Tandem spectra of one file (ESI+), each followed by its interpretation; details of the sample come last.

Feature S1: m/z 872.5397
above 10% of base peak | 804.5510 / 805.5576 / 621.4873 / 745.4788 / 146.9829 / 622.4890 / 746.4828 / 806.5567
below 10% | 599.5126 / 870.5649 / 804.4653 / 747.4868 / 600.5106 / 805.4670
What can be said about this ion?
Ion formula probably C47H80NNaO10P+. Another ion of the same compound would help confirm this. (p = 0.58). Retention 555 s.

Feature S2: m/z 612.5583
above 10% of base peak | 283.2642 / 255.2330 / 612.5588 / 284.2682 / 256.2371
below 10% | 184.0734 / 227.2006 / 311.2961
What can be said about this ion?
Ion formula probably C37H74NO5+. This scan alone may not settle the call. (p = 0.61). Retention 564 s.
Structure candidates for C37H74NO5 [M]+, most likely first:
  CCCCCCCCCCCCCCCC(=O)OCC[N+](C)(CCO)CCOC(=O)CCCCCCCCCCCCC (in silico): 0.10
  something else: 0.90

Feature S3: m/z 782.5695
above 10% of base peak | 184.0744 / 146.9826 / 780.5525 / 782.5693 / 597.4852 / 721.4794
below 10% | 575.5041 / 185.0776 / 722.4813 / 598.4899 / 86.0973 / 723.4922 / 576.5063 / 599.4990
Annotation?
Ion formula probably C44H81NO8P+. Likely class: Glycerophospholipids. (p = 0.70). Retention 565 s.

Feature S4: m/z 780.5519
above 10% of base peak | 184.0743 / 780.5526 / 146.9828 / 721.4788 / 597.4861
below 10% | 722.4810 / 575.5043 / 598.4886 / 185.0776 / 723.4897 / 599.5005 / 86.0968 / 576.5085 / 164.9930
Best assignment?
Ion formula probably C42H80NNaO8P+. (p = 0.62). Retention 567 s.

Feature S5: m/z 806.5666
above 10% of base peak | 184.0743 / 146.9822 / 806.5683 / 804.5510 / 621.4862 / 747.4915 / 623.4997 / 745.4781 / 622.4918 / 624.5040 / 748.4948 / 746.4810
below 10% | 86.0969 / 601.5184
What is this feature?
Likely formula C46H80NO8P ([M+H]+, ion C46H81NO8P+). This scan alone may not settle the call. (p = 0.85). Retention 577 s.

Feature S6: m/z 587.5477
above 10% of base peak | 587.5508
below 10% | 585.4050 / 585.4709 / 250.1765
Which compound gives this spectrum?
Likely inorganic or metal-containing ion. This scan alone may not settle the call. (p = 0.78). Retention 579 s.

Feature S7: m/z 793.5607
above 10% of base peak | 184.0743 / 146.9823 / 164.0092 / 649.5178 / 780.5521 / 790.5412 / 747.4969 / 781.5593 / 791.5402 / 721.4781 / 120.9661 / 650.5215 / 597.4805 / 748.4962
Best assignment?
Ion formula probably C45H79NO8P+. The selected precursor is its M+1 isotope peak. Retention 583 s.

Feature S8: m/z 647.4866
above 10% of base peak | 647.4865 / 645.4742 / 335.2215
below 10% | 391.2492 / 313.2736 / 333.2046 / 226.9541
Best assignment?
Assigned ions: 333.2046 C18H30NaO4+, 313.2736 C19H37O3+. Ion formula probably C37H68NaO7+. Retention 591 s.

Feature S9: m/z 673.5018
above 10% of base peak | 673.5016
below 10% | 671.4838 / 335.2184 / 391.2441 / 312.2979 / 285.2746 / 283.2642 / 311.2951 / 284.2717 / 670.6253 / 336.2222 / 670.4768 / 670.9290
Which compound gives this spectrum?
Ion formula probably C39H70NaO7+. This scan alone may not settle the call. Retention 593 s.

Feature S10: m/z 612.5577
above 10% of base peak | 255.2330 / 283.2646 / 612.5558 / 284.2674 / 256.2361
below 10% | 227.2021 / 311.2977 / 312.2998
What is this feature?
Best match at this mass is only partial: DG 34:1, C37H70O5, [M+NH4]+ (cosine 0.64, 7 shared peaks). Candidate ion formulas, none certain: C37H74NO5+ 0.71. Under C37H74NO5+: main product ions: 283.2646 C18H35O2+, 255.2330 C16H31O2+, 227.2021 C14H27O2+. Retention 594 s.

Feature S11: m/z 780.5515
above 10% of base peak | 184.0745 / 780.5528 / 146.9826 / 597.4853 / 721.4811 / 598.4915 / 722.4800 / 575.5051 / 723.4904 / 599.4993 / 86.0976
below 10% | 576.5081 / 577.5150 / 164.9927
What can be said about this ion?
Assigned ions: 721.4811 C39H71NaO8P+, 164.9927 C2H7NaO5P+, 146.9826 C2H5NaO4P+, 86.0976 C5H12N+. Ion formula probably C42H80NNaO8P+. Likely class: Glycerophospholipids. (p = 0.62). Retention 600 s.

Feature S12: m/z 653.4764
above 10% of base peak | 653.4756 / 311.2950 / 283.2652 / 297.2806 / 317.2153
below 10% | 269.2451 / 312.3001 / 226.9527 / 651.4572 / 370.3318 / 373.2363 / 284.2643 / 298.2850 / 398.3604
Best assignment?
Ion formula probably C39H66NaO6+. Another ion of the same compound would help confirm this. (p = 0.65). Retention 601 s.

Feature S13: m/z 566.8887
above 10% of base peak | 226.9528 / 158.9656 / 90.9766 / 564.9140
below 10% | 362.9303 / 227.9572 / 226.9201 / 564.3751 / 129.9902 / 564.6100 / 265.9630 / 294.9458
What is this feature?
Likely inorganic or metal-containing ion. (p = 0.80). Retention 610 s.

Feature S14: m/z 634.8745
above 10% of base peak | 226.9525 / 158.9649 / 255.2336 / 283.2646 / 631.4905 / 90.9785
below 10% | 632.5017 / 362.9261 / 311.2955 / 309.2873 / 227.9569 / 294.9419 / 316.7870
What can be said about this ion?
Likely inorganic or metal-containing ion. (p = 0.80). Retention 613 s.

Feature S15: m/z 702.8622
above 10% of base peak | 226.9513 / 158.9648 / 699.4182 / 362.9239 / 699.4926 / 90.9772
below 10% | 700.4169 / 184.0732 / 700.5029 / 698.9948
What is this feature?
Likely salt cluster ion: C7H14O21P2Na9+. This scan alone may not settle the call. (p = 0.74). Retention 623 s.

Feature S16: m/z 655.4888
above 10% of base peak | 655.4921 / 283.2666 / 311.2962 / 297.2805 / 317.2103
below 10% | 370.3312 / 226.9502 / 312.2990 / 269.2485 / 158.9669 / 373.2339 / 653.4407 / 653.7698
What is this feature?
Ion formula probably C39H68NaO6+. This scan alone may not settle the call. Retention 624 s.

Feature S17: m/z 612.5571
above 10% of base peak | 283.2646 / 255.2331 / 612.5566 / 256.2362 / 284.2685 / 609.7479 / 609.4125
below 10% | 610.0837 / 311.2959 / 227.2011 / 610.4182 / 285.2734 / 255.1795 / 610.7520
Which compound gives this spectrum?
Assigned ions: 311.2959 C20H39O2+, 283.2646 C18H35O2+, 255.2331 C16H31O2+. Ion formula probably C37H74NO5+. Retention 627 s.

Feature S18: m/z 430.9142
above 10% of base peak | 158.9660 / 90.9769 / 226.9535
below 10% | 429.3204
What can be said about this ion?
Likely salt cluster ion: C6H6O12Na7+. (p = 0.84). Retention 635 s.

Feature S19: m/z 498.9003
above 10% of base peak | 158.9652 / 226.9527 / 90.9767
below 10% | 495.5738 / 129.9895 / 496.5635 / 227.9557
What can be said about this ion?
Likely salt cluster ion: C7H3O10F6Na6+. (p = 0.96). Retention 639 s.

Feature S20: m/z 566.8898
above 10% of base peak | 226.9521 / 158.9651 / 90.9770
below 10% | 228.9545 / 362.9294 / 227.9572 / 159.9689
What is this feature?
Likely inorganic or metal-containing ion. (p = 0.80). Retention 642 s.

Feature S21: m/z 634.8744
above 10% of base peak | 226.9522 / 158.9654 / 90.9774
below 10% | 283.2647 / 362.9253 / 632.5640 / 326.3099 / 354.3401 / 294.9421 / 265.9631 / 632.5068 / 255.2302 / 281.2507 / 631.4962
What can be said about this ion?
Likely inorganic or metal-containing ion. (p = 0.80). Retention 642 s.

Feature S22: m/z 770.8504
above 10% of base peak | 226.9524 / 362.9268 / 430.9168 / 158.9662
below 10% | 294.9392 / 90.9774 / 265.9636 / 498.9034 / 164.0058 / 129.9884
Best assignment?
Likely salt cluster ion: C11H7O18F6Na10+. This scan alone may not settle the call. (p = 0.83). Retention 646 s.

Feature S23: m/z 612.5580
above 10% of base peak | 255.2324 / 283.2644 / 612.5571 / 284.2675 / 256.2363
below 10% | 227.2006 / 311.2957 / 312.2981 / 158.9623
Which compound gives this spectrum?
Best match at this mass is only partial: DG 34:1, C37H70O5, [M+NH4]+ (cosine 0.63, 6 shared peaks). Candidate ion formulas, none certain: C37H74NO5+ 0.82. The first would be C37H70O5 as [M+NH4]+. Retention 657 s.

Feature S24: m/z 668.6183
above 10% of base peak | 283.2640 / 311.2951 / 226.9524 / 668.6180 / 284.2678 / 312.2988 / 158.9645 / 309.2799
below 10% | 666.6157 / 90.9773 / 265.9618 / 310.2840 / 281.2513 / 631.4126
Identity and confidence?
Main product ions: 311.2951 C20H39O2+, 283.2640 C18H35O2+. Ion formula probably C41H82NO5+. Retention 667 s.

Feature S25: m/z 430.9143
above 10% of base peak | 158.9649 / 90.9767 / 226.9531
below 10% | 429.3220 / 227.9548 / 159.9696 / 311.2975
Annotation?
Likely salt cluster ion: C6H6O12Na7+. (p = 0.84). Retention 668 s.

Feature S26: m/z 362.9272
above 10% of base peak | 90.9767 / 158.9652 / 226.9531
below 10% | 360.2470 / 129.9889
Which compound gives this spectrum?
Likely inorganic or metal-containing ion. (p = 0.80). Retention 668 s.

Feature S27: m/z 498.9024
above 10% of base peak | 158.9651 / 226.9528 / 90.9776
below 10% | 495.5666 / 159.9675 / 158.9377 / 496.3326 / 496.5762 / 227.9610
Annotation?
Likely salt cluster ion: C7H3O10F6Na6+. (p = 0.96). Retention 670 s.

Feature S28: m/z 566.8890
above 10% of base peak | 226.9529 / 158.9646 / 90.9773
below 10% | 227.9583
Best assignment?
Likely inorganic or metal-containing ion. (p = 0.80). Retention 672 s.

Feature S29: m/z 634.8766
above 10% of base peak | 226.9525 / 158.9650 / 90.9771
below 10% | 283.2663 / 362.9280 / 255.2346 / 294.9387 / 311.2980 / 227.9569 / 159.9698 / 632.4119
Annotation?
Likely inorganic or metal-containing ion. (p = 0.80). Retention 673 s.

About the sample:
Species: Mus musculus
Acquired on: impact
Preparation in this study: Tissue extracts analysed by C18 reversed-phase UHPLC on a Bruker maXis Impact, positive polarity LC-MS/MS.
Material: cervix
Method: C18 RP-UHPLC positive maXis Impact
Treatment: GBS colonization
Keywords: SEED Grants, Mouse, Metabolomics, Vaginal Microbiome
